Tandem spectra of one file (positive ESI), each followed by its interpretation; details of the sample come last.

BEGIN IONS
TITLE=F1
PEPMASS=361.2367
95.0818 8
97.1048 7
112.0678 8
119.0809 7
126.0642 7
133.1022 7 C10H13+
135.1196 9
137.0212 7
137.0597 100 C8H9O2+
138.0652 15
145.1035 11
147.0820 7
149.0982 6
149.1201 7
152.1065 8
173.0955 6 C12H13O+ (loss of C10H20O3)
226.0222 7
254.1187 7
300.6940 7
317.2136 7 C20H29O3+ (loss of C2H4O)
323.2358 7
359.3231 7
END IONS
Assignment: C22H33O4+; most likely C22H32O4 as [M+H]+. No structure assigned. Eluted at 3.4 min.

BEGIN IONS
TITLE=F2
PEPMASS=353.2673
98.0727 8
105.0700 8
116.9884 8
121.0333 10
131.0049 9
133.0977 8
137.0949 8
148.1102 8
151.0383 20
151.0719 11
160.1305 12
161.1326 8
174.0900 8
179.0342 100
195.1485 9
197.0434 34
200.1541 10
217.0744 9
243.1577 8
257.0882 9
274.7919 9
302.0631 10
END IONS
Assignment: Best ion formula, uncertain: C21H37O4+. This spectrum alone may not be enough to confirm it. Eluted at 3.5 min.

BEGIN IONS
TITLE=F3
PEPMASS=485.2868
82.0657 3
83.0894 4
98.9832 5 H4O4P+
107.0779 3
109.1027 6
123.1139 7
136.9985 4
155.0101 15 C3H8O5P+
173.0203 8 C3H10O6P+
173.1360 5
217.1624 3
236.0938 3
239.2326 5
247.0601 4
253.1610 3
313.2734 100 C19H37O3+ (loss of C3H9O6P)
314.2752 11
315.2798 3
323.2753 3
483.2548 4
483.3430 12
483.4136 3
END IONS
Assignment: Probably LPG 16:0, C22H45O9P, as [M+H]+. Eluted at 3.8 min.

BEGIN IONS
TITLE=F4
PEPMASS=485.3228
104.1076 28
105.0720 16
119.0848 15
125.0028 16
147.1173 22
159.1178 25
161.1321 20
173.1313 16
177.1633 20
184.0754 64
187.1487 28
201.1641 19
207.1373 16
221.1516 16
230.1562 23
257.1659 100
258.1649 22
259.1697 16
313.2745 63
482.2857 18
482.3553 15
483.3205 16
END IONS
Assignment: Fragments with one fitting formula: 161.1321 C12H17+, 159.1178 C12H15+, 147.1173 C11H15+, 104.1076 C5H14NO+. Often a marker: 104.1076 (choline); isomers are possible. Eluted at 3.8 min.

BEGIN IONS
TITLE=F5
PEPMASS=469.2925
93.0698 4
95.0882 4
98.9585 6
98.9843 46 H4O4P+
107.0888 5
125.1345 4
129.0713 5
133.1007 7 C10H13+
147.1190 8
149.0981 4
153.0633 4
155.0107 100 C3H8O5P+
156.0101 5
158.9982 4
163.1123 5 C11H15O+
173.0210 7 C3H10O6P+
185.1348 4
189.1627 4
207.1388 5 C13H19O2+
229.0440 5
409.3097 4
423.7031 4
END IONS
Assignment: A weak lead: LPG O-16:1, C22H45O8P, [M+H]+. Eluted at 4.0 min.

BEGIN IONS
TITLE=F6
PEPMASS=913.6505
145.1011 13 C11H13+
149.1286 13
175.1492 13 C13H19+
177.1647 58 C13H21+
178.1722 12
189.1627 16 C14H21+
191.1788 15 C14H23+
203.1440 16 C14H19O+
203.1796 12 C15H23+
245.1537 39 C16H21O2+
283.0226 11
357.2358 11
367.3245 11
369.2474 14 C17H37O8+
393.3102 16
421.3093 13 C29H41O2+
439.3193 56 C29H43O3+
440.3238 19
457.3323 11 C29H45O4+
467.3476 100
468.3528 17
485.3535 16
END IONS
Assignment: Best ion formula, uncertain: C58H89O8+. This scan alone may not settle the call. Eluted at 4.6 min.

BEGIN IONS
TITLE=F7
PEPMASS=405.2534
121.1029 15
123.0438 44 C7H7O2+
149.0604 19 C9H9O2+
173.0812 15
174.0933 23
184.0734 16
186.0945 21
188.1072 28 C12H14NO+
202.1234 21 C13H16NO+
203.1170 100 C12H15N2O+
204.1232 33
304.1319 18 C20H18NO2+ (loss of C6H15N)
332.1653 49 C22H22NO2+ (loss of C4H11N)
333.1604 37 C21H21N2O2+ (loss of C5H12)
334.1687 19 C21H22N2O2+•
335.1684 19
347.1765 32 C22H23N2O2+ (loss of C4H10)
349.1919 77 C22H25N2O2+ (loss of C4H8)
350.1922 20
373.2025 19 C25H27NO2+•
389.2273 21
405.2513 24 precursor
END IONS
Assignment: Best ion formula, uncertain: C26H33N2O2+. This scan alone may not settle the call. Eluted at 4.7 min.

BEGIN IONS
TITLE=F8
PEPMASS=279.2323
79.0549 26 C6H7+
81.0707 58 C6H9+ (loss of C12H22O2)
82.0675 11
85.0987 13
91.0544 25 C7H7+ (loss of C11H24O2)
93.0671 37
95.0856 100 C7H11+ (loss of C11H20O2)
105.0705 25 C8H9+ (loss of C10H22O2)
107.0863 33 C8H11+ (loss of C10H20O2)
109.1013 55 C8H13+ (loss of C10H18O2)
110.1043 20
117.0720 13
119.0881 23
121.0988 20
123.1157 16 C9H15+ (loss of C9H16O2)
131.0836 24
133.1010 30 C10H13+ (loss of C8H18O2)
135.1157 24
145.1033 24
147.1165 20 C11H15+ (loss of C7H16O2)
149.1349 11
218.1169 11
END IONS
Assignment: Probably FA 18:3, C18H30O2, as [M+H]+. Eluted at 5.1 min.

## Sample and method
Organism: Mus musculus
MS platform: impact
Sample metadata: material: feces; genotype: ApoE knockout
Project: ApoE-Knockout Mice Hypoxia Antibiotics
Tags: Fecal, Mouse, Hypoxia
Repository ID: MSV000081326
